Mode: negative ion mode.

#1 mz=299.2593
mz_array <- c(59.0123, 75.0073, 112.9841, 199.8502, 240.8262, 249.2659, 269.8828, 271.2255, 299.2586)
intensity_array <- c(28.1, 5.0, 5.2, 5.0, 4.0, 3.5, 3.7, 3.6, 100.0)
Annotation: Likely formula C18H36O3 ([M-H]-, ion C18H35O3-). Retention time: 5.7 min. Collision energy 21.5.

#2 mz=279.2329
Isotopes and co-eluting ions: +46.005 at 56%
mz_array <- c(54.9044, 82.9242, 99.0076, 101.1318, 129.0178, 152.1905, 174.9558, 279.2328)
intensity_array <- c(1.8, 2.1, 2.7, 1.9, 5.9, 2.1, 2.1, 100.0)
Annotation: Ion formula probably C18H31O2-. Retention time: 5.7 min. Collision energy 21.5.

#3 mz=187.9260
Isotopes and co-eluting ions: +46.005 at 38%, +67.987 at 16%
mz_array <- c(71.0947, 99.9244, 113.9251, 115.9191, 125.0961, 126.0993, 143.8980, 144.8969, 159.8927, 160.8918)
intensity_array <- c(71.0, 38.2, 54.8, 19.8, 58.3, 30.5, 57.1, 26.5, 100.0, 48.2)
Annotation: Reads as inorganic or metal-containing ion. Estimated probability 0.80. Retention time: 5.7 min. Collision energy 21.5.

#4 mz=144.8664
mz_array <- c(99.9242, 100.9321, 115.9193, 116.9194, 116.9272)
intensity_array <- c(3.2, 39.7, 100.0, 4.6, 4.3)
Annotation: Reads as inorganic or metal-containing ion. Estimated probability 0.80. The spectrum may be mixed. Retention time: 5.7 min. Collision energy 21.5.

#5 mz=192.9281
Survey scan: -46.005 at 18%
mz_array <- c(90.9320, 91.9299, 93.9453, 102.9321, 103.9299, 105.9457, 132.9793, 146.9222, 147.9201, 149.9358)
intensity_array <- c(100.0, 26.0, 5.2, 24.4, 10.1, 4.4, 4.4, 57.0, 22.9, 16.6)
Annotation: Reads as inorganic or metal-containing ion. Estimated probability 0.80. Retention time: 5.7 min. Collision energy 21.5.

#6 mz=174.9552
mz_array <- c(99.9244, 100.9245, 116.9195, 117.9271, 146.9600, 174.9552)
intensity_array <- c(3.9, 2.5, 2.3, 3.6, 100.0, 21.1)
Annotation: Reads as inorganic or metal-containing ion. Estimated probability 0.80. Retention time: 5.7 min. Collision energy 21.5.

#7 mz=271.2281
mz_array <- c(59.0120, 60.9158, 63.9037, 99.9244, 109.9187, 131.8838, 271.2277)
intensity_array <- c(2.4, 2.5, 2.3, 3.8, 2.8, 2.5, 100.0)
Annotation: Ion formula probably C16H31O3-. This scan alone may not settle the call. Retention time: 5.8 min. Collision energy 21.5.

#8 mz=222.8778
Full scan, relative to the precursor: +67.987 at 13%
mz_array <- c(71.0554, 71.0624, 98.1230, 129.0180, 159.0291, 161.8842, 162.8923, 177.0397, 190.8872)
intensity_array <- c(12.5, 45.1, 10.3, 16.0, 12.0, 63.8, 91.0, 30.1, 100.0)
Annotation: Reads as inorganic or metal-containing ion. Estimated probability 0.80. Retention time: 5.8 min. Collision energy 21.5.

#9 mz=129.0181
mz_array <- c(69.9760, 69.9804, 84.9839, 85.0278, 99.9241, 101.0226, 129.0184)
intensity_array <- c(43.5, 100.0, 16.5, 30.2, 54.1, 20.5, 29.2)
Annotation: Reads as inorganic or metal-containing ion. This scan alone may not settle the call. Estimated probability 0.78. The spectrum may be mixed. Retention time: 5.8 min. Collision energy 21.5.

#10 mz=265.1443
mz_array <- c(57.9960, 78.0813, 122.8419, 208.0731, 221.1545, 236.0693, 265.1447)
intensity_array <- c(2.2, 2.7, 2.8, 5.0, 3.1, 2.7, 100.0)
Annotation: Ion formula probably C15H21O4-. Retention time: 5.8 min. Collision energy 21.5.

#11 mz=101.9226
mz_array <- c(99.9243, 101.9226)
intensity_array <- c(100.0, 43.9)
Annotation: Reads as inorganic or metal-containing ion. This scan alone may not settle the call. Estimated probability 0.78. The spectrum may be mixed. Retention time: 5.8 min. Collision energy 21.5.

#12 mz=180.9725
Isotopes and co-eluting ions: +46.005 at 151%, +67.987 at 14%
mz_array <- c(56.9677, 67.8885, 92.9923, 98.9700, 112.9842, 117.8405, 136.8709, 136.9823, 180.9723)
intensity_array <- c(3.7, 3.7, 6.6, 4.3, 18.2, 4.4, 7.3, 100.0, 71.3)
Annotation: Reads as inorganic or metal-containing ion. Estimated probability 0.80. Retention time: 5.8 min. Collision energy 21.5.

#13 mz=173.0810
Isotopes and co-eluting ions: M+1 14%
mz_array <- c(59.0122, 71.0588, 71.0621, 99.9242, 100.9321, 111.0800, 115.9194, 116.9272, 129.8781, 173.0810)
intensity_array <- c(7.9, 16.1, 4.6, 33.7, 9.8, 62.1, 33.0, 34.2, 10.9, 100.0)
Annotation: Reads as inorganic or metal-containing ion. Estimated probability 0.80. Retention time: 5.8 min. Collision energy 21.5.

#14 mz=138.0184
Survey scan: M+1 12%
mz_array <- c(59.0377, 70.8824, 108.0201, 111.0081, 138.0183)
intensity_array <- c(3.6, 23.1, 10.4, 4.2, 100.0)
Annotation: Reads as inorganic or metal-containing ion. This scan alone may not settle the call. Estimated probability 0.78. Retention time: 5.8 min. Collision energy 21.5.

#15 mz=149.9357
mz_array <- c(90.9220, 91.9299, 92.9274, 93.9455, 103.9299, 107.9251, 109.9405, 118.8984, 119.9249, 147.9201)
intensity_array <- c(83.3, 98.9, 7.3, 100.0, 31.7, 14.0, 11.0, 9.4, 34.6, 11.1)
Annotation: Reads as inorganic or metal-containing ion. Estimated probability 0.80. Retention time: 5.8 min. Collision energy 21.5.

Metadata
Source: Solanum lycopersicum
Instrument: Thermo Q Exactive Plus Orbitrap
Study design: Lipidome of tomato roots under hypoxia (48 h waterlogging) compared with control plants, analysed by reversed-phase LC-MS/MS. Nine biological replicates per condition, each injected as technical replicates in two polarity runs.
Material: roots
Strain: Moneymaker
Treatment: hypoxia (48 h waterlogging)
Method: C30 reversed phase, negative mode
Extract: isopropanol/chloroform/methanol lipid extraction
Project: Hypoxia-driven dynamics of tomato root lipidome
